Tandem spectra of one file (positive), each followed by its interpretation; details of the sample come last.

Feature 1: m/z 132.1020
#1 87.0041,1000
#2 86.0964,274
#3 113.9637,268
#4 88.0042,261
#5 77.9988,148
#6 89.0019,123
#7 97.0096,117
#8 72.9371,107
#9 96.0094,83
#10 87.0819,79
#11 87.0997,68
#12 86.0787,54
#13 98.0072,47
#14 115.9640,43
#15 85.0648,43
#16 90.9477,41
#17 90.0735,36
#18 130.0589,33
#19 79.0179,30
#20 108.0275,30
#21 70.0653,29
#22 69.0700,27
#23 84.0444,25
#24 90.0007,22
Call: Fragments with one fitting formula: 86.0964 C5H12N+. Often a marker: 86.0964 (leucine or isoleucine immonium); isomers are possible. No formula scored well. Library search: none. The spectrum may be mixed. It comes off at 4.6 min. Energy setting: 40.

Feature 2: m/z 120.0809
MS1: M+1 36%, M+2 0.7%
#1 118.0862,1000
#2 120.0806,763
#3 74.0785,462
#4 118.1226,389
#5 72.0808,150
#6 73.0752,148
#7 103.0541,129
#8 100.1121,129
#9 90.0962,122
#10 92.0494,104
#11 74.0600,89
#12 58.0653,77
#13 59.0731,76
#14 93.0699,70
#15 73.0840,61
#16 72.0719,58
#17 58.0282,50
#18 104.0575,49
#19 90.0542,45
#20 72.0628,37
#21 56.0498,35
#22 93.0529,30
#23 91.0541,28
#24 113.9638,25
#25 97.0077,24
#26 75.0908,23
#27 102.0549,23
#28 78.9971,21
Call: Mass differences fit NH3 to 103.0541, C2H4 to 92.0494. Fragments with one fitting formula: 103.0541 C8H7+, 93.0699 C7H9+, 92.0494 C6H6N+. No formula scored well. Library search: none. It comes off at 4.5 min. Energy setting: 40.

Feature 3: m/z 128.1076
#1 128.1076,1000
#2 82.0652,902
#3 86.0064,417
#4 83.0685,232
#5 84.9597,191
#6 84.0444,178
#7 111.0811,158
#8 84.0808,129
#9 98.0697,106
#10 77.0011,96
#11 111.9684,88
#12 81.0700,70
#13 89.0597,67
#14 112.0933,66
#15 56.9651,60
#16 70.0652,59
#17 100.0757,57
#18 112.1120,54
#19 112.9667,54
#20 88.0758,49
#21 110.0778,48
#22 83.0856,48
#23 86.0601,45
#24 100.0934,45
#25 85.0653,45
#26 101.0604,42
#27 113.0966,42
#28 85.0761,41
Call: Mass differences fit C2H6O to 82.0652. Fragments with one fitting formula: 112.1120 C7H14N+, 100.0757 C5H10NO+, 88.0758 C4H10NO+, 84.0808 C5H10N+, 84.0444 C4H6NO+, 83.0856 C6H11+, 82.0652 C5H8N+, 81.0700 C6H9+, 70.0652 C4H8N+. Often a marker: 84.0444 (glutamate or glutamine fragment); isomers are possible. No formula scored well. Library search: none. The spectrum may be mixed. It comes off at 4.5 min. Energy setting: 40.

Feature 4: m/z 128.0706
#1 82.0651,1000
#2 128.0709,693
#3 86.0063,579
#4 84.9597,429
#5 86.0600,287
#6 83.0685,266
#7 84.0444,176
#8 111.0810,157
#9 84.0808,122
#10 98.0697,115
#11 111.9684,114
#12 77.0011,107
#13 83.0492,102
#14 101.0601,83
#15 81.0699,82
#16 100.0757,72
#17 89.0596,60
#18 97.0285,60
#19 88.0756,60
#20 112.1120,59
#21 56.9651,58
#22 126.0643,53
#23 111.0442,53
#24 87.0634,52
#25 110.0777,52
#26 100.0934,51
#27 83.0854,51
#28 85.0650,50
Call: Mass differences fit CH2O2 to 82.0651. Fragments with one fitting formula: 111.0442 C6H7O2+, 101.0601 C5H9O2+, 100.0757 C5H10NO+, 97.0285 C5H5O2+, 88.0756 C4H10NO+, 86.0600 C4H8NO+, 85.0650 C5H9O+, 84.0808 C5H10N+, 84.0444 C4H6NO+, 83.0492 C5H7O+, 82.0651 C5H8N+, 81.0699 C6H9+. Often a marker: 84.0444 (glutamate or glutamine fragment); isomers are possible. No formula scored well. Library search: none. The spectrum may be mixed. It comes off at 4.6 min. Energy setting: 40.

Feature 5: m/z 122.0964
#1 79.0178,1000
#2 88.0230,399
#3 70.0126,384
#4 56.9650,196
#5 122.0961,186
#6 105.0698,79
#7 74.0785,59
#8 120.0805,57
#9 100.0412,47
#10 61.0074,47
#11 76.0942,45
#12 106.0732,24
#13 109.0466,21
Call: Best ion formula, uncertain: C8H12N+. This spectrum alone may not be enough to confirm it. Some main peaks are unassigned, so the spectrum may be mixed. The spectrum may be mixed. It comes off at 4.5 min. Energy setting: 40.

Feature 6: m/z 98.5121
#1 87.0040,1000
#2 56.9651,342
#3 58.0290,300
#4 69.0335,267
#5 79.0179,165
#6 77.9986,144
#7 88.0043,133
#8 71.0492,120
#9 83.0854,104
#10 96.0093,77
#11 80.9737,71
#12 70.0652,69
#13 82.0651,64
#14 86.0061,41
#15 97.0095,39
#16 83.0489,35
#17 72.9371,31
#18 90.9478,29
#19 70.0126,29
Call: No formula scored well. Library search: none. The spectrum may be mixed. It comes off at 4.6 min. Energy setting: 40.

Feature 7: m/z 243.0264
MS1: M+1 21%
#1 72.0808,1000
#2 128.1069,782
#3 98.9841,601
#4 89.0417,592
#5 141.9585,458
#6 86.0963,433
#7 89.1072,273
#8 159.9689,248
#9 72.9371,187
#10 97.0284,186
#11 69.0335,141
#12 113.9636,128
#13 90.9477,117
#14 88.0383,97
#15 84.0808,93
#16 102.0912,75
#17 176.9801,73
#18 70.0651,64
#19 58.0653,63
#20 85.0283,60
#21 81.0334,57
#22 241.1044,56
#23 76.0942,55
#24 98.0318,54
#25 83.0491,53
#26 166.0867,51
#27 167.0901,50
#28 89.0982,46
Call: Fragments with one fitting formula: 97.0284 C5H5O2+, 85.0283 C4H5O2+, 83.0491 C5H7O+, 81.0334 C5H5O+, 69.0335 C4H5O+, 58.0653 C3H8N+. No formula scored well. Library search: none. It comes off at 4.5 min. Energy setting: 40.

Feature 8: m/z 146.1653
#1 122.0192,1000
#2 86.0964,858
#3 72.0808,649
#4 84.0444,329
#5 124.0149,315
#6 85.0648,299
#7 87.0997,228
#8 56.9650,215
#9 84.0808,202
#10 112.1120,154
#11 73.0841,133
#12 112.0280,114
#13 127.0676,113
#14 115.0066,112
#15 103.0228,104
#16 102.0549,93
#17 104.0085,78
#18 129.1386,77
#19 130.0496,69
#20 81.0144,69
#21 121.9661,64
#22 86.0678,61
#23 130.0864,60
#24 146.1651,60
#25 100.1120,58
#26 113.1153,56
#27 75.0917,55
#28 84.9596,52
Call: Fragments with one fitting formula: 129.1386 C7H17N2+, 100.1120 C6H14N+, 86.0964 C5H12N+, 75.0917 C3H11N2+, 72.0808 C4H10N+. Often a marker: 86.0964 (leucine or isoleucine immonium); isomers are possible. No formula scored well. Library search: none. The spectrum may be mixed. It comes off at 4.6 min. Energy setting: 40.

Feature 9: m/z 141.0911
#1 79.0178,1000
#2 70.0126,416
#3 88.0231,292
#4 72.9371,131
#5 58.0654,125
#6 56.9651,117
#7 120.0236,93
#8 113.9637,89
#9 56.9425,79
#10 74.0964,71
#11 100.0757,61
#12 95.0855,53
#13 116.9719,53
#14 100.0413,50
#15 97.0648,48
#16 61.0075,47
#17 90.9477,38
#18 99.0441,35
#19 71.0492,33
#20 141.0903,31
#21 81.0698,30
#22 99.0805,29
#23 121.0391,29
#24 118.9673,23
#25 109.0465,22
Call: C8H13O2+; most likely C8H12O2 as [M+H]+. No structure assigned. The spectrum may be mixed. It comes off at 4.6 min. Energy setting: 40.

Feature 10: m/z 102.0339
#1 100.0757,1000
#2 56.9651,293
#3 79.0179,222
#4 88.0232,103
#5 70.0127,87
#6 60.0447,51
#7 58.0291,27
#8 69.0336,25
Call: No formula scored well. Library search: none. It comes off at 4.7 min. Energy setting: 40.

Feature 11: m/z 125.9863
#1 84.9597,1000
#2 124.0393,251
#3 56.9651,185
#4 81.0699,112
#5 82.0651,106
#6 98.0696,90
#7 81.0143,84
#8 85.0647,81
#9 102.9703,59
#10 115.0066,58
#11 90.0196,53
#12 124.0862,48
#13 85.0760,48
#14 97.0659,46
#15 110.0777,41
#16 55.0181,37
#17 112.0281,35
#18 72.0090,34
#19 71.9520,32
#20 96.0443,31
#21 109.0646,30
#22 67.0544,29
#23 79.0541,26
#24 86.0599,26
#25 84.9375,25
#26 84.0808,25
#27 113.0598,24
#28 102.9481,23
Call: No formula scored well. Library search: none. The spectrum may be mixed. It comes off at 4.6 min. Energy setting: 40.

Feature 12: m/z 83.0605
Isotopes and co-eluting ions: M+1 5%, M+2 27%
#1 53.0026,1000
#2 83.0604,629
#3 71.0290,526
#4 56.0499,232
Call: Best ion formula, uncertain: C4H7N2+. Some main peaks are unassigned, so the spectrum may be mixed. It comes off at 4.6 min. Energy setting: 40.

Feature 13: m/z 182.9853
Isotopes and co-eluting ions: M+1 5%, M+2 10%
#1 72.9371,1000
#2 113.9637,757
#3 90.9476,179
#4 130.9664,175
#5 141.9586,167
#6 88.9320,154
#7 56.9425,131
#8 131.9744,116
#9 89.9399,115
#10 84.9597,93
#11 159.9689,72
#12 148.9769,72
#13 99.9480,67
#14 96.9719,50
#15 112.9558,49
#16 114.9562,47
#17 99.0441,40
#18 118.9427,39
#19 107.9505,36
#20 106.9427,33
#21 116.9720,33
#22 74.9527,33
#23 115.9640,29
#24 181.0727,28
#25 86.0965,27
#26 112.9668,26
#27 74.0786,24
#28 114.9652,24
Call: Reads as inorganic or metal-containing ion. It comes off at 4.5 min. Energy setting: 40.

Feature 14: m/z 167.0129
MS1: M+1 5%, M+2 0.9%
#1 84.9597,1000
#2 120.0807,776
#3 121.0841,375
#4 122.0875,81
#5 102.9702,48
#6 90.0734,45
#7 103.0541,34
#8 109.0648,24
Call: Probably not a sample metabolite as such: calcium adduct ion, CaC5H7N2O2+. This scan alone may not settle the call. It comes off at 4.6 min. Energy setting: 40.

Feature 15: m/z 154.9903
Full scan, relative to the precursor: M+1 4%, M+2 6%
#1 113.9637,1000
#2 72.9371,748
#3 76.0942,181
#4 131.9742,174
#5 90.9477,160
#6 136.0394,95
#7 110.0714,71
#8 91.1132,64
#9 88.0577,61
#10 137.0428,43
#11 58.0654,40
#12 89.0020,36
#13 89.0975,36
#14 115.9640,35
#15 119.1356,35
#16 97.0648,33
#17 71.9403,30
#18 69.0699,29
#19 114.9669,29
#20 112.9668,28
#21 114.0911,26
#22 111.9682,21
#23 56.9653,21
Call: Reads as inorganic or metal-containing ion. It comes off at 4.5 min. Energy setting: 40.

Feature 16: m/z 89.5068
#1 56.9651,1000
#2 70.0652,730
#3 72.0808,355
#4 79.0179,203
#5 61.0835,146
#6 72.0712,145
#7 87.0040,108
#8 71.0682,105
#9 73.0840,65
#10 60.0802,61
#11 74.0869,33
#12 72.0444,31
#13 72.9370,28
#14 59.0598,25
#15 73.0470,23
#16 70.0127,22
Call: No formula scored well. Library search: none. The spectrum may be mixed. It comes off at 4.5 min. Energy setting: 40.

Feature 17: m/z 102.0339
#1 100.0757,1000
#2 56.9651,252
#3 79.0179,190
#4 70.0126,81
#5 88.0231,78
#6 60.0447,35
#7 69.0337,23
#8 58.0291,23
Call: No formula scored well. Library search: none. It comes off at 4.5 min. Energy setting: 40.

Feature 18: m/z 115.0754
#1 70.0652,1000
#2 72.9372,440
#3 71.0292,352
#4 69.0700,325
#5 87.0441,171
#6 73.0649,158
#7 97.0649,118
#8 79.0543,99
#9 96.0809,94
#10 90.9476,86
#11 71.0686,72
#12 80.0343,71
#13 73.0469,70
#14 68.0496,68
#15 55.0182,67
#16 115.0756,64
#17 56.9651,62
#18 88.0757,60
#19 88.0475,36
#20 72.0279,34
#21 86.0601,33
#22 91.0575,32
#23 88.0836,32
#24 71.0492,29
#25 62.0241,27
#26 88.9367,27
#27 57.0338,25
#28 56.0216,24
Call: Mass differences fit CH2O2 to 69.0700. Fragments with one fitting formula: 97.0649 C6H9O+, 87.0441 C4H7O2+, 73.0649 C4H9O+, 70.0652 C4H8N+, 69.0700 C5H9+, 68.0496 C4H6N+, 55.0182 C3H3O+. Often a marker: 70.0652 (proline immonium); isomers are possible. No formula scored well. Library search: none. The spectrum may be mixed. It comes off at 4.5 min. Energy setting: 40.

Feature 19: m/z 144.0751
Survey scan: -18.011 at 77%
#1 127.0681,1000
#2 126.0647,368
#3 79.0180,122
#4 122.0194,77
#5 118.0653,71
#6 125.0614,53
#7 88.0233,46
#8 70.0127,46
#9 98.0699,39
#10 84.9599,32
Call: Mass differences fit H2O to 126.0647. No formula scored well. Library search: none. It comes off at 4.6 min. Energy setting: 40.

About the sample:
Sample origin: Caenorhabditis elegans
Treatment: heat shock
Extract: Unfractionated
Method: positive mode
Title: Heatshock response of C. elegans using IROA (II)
